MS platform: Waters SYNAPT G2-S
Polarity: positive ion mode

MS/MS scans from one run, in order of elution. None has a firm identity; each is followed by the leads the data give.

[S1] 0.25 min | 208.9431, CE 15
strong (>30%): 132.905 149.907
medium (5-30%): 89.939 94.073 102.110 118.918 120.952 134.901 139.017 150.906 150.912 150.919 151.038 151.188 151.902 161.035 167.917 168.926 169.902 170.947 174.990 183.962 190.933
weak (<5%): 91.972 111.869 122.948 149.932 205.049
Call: Likely inorganic or metal-containing ion. A better scan would help confirm this. (p = 0.78)

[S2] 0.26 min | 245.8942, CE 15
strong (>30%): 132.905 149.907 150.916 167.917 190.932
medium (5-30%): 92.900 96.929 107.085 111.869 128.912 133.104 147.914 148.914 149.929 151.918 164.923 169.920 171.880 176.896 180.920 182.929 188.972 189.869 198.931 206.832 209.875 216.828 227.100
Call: Likely inorganic or metal-containing ion. A better scan would help confirm this. (p = 0.78)

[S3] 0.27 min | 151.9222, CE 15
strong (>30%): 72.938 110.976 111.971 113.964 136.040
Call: Likely inorganic or metal-containing ion. A better scan would help confirm this. (p = 0.78)

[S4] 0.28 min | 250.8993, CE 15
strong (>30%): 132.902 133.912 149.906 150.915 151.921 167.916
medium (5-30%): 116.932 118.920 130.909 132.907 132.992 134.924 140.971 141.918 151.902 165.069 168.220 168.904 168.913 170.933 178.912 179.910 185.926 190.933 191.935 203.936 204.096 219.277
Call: Likely inorganic or metal-containing ion. A better scan would help confirm this. (p = 0.78)

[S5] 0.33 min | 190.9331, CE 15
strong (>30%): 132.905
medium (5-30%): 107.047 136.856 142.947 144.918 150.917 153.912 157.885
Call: Likely inorganic or metal-containing ion. A better scan would help confirm this. (p = 0.78)

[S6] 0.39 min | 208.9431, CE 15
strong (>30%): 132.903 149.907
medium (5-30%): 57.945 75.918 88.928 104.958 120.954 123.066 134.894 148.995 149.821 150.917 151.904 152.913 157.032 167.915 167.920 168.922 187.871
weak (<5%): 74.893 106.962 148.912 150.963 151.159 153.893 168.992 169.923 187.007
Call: Likely inorganic or metal-containing ion. A better scan would help confirm this. (p = 0.78)

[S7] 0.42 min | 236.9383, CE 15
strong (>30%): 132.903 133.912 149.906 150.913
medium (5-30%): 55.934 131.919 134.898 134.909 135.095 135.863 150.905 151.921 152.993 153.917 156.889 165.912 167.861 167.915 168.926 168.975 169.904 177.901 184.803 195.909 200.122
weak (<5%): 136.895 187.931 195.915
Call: Likely inorganic or metal-containing ion. (p = 0.80)

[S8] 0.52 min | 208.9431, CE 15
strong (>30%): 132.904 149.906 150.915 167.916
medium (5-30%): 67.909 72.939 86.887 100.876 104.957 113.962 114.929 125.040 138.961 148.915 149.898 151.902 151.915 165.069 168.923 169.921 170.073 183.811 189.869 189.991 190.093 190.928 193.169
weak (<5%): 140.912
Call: Likely inorganic or metal-containing ion. (p = 0.80)

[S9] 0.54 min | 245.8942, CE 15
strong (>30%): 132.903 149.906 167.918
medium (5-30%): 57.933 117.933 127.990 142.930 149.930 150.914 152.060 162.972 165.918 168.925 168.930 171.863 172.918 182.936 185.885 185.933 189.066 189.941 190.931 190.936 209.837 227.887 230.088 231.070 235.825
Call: Likely inorganic or metal-containing ion. A better scan would help confirm this. (p = 0.78)

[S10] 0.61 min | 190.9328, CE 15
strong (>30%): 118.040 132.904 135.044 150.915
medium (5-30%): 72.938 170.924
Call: Likely inorganic or metal-containing ion. A better scan would help confirm this. (p = 0.78)

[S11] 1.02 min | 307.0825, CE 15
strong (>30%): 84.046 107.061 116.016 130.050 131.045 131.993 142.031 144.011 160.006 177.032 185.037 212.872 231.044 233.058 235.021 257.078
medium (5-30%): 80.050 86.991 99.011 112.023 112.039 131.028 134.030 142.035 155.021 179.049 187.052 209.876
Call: Likely multiply charged ion. This ion alone may not settle the call. (p = 0.90)

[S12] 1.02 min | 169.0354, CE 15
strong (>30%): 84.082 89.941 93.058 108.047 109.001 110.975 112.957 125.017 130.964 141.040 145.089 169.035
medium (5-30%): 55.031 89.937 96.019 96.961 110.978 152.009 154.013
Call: Tentative composition C5H5N4O3+. Some main peaks are unassigned, so the spectrum may be mixed.

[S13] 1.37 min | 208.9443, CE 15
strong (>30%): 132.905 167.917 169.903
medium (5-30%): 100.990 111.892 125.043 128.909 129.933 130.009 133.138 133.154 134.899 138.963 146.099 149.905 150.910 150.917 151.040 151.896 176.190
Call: Likely inorganic or metal-containing ion. A better scan would help confirm this. (p = 0.74) The spectrum may be mixed.

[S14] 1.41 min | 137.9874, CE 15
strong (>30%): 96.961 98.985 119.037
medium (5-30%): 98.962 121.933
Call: Likely inorganic or metal-containing ion. A better scan would help confirm this. (p = 0.78)

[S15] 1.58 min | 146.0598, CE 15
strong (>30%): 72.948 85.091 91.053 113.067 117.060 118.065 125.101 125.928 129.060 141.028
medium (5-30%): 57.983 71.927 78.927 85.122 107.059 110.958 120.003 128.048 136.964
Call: Ion formula C9H8NO+; adduct and structure open. Some main peaks are unassigned, so the spectrum may be mixed.

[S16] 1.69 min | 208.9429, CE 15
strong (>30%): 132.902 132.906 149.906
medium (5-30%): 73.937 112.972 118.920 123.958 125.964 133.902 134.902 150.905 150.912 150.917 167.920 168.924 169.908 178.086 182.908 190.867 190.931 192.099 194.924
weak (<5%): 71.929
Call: Likely inorganic or metal-containing ion. A better scan would help confirm this. (p = 0.75)

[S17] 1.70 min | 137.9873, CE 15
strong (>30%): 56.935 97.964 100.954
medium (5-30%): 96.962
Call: Likely inorganic or metal-containing ion. A better scan would help confirm this. (p = 0.78)

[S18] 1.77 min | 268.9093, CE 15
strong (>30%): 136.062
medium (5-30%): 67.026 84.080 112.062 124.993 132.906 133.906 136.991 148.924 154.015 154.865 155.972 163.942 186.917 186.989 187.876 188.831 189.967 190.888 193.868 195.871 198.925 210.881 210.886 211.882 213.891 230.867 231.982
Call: No confident match or formula.

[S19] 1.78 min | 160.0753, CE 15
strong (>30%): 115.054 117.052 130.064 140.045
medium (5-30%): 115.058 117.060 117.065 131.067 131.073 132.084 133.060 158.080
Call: Likely formula C10H9NO ([M+H]+, ion C10H10NO+). Some main peaks are unassigned, so the spectrum may be mixed.
